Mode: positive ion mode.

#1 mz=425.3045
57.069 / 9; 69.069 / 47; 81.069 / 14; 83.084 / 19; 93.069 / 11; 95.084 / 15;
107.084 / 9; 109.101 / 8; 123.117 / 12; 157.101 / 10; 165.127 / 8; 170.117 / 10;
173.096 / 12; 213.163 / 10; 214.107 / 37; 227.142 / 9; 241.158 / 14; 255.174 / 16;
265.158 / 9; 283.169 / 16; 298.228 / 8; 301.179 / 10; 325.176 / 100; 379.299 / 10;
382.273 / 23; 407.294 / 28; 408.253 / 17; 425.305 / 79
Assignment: The ion is C28H41O3+. A better scan would help confirm this. It comes off at 7.2 min.

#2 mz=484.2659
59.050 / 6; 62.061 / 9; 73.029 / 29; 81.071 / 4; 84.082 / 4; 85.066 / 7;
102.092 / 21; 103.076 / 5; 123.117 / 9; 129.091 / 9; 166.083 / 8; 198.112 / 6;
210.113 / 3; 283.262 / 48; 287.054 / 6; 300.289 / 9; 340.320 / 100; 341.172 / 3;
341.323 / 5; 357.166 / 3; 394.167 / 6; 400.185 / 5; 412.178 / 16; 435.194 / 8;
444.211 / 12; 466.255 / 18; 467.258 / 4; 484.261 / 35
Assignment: The ion is C26H39NNaO6+. A better scan would help confirm this. It comes off at 7.3 min.

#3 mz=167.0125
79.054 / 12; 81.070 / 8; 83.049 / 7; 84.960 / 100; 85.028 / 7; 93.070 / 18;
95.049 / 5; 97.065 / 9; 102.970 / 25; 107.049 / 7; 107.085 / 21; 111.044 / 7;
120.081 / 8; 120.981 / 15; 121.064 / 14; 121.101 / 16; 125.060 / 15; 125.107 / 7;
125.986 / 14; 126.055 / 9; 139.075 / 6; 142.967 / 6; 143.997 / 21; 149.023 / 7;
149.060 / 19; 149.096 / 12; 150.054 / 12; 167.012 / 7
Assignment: Probably not a sample metabolite as such: calcium adduct ion, CaC5H7N2O2+. It comes off at 7.3 min.

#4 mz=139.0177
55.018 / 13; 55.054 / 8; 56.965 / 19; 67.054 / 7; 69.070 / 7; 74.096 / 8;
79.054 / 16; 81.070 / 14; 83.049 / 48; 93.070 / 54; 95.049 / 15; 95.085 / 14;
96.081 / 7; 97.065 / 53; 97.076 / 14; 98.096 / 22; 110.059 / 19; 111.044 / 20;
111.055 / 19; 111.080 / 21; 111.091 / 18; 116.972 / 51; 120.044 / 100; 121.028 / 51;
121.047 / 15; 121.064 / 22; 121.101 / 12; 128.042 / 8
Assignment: Low-mass fragments fit 55.054 C4H7+. It comes off at 7.4 min.

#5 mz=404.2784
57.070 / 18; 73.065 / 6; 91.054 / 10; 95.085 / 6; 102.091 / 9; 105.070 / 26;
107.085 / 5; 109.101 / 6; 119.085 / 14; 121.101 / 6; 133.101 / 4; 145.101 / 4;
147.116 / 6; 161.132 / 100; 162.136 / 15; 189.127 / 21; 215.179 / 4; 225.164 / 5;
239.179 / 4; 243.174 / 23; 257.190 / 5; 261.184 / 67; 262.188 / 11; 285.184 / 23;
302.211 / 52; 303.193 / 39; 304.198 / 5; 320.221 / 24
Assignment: Ion formula probably C24H38NO4+. This ion alone may not settle the call. It comes off at 7.4 min.
Peak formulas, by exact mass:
- 320.221 = C19H30NO3+ (C5H8O lost)
- 302.211 = C19H28NO2+
- 285.184 = C19H25O2+
- 261.184 = C17H25O2+
- 257.190 = C18H25O+
- 243.174 = C17H23O+
- 239.179 = C18H23+
- 225.164 = C17H21+
- 215.179 = C16H23+
- 189.127 = C13H17O+
- 161.132 = C12H17+
- 147.116 = C11H15+
- 121.101 = C9H13+
- 119.085 = C9H11+
- 109.101 = C8H13+
- 107.085 = C8H11+
- 105.070 = C8H9+
- 102.091 = C5H12NO+
- 95.085 = C7H11+
- 91.054 = C7H7+
- 73.065 = C4H9O+
- 57.070 = C4H9+

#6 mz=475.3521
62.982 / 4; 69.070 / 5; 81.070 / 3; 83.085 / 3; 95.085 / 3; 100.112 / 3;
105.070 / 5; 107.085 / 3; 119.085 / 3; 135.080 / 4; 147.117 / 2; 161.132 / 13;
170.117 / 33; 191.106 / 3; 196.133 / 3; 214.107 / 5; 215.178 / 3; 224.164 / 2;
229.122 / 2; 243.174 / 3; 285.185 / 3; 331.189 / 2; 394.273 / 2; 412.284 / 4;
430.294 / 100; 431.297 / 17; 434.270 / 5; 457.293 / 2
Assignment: Ion formula probably C28H47N2O4+. It comes off at 7.4 min.
Peak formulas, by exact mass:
- 430.294 = C26H40NO4+ (C2H7N lost)
- 412.284 = C26H38NO3+ (C2H9NO lost)
- 214.107 = C10H16NO4+
- 170.117 = C9H16NO2+
- 161.132 = C12H17+
- 105.070 = C8H9+
- 69.070 = C5H9+

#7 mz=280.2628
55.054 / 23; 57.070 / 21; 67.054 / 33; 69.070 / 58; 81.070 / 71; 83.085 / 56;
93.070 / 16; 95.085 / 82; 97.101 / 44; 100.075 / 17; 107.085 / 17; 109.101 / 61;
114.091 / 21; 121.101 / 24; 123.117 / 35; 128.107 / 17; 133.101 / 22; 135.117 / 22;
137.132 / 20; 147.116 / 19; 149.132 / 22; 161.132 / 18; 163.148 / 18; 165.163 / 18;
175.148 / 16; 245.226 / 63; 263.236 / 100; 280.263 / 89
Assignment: A weak lead: FA 18:2 amide, C18H33NO, [M+H]+. It comes off at 7.5 min.
Peak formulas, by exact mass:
- 280.263 = C18H34NO+ precursor
- 263.236 = C18H31O+ (NH3 lost)
- 245.226 = C18H29+ (H2O + NH3 lost)
- 165.163 = C12H21+
- 163.148 = C12H19+
- 149.132 = C11H17+
- 147.116 = C11H15+
- 137.132 = C10H17+
- 135.117 = C10H15+
- 133.101 = C10H13+
- 128.107 = C7H14NO+
- 123.117 = C9H15+
- 121.101 = C9H13+
- 114.091 = C6H12NO+
- 109.101 = C8H13+
- 107.085 = C8H11+
- 100.075 = C5H10NO+
- 97.101 = C7H13+
- 95.085 = C7H11+
- 93.070 = C7H9+
- 83.085 = C6H11+
- 81.070 = C6H9+
- 69.070 = C5H9+
- 67.054 = C5H7+
- 57.070 = C4H9+
- 55.054 = C4H7+

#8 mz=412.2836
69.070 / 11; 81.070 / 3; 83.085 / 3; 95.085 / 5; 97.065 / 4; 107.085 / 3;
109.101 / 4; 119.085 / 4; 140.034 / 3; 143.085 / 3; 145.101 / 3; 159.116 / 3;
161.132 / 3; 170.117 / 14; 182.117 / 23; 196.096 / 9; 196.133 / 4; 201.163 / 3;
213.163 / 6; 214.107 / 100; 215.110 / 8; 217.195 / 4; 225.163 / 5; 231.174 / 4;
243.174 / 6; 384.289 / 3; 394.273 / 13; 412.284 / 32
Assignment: The ion is C26H38NO3+. Some main peaks are unassigned, so the spectrum may be mixed. It comes off at 7.5 min.

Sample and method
Organism or sample type: Alternaria
Acquired on: Q Exactive
Preparation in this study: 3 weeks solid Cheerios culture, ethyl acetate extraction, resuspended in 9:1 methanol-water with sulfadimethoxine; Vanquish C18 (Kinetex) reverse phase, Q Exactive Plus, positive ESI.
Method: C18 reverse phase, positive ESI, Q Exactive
Time: 3 weeks
Material: fungal culture extract
Extract: ethyl acetate
Dataset: Chemical and Genetic Fungal Diversity
Tags: LCMS, ALTERNARIA
Accession: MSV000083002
